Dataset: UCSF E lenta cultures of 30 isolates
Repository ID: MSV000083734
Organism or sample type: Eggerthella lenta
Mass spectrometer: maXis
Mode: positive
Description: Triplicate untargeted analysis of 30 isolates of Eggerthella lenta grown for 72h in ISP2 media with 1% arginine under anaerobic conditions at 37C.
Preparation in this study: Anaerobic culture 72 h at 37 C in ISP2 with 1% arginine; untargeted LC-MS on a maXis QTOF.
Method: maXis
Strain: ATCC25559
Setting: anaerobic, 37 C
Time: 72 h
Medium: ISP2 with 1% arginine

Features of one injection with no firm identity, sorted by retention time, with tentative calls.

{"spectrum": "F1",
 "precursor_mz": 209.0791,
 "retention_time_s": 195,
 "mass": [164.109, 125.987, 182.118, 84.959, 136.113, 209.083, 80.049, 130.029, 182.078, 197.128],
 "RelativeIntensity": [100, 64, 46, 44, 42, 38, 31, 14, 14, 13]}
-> Low-mass fragments fit 80.049 C5H6N+.

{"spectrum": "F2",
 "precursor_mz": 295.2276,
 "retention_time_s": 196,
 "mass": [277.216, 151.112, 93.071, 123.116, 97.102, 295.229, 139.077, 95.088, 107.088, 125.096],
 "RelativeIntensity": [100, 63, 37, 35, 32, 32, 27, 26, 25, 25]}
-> The ion is C18H31O3+.

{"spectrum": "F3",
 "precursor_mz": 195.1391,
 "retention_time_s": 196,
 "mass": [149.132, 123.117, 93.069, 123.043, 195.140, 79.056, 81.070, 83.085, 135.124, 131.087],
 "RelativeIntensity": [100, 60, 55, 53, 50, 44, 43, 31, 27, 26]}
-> Mass differences fit CH2O2 to 149.132. Low-mass fragments fit 149.132 C11H17+, 123.117 C9H15+, 93.069 C7H9+, 83.085 C6H11+, 81.070 C6H9+.
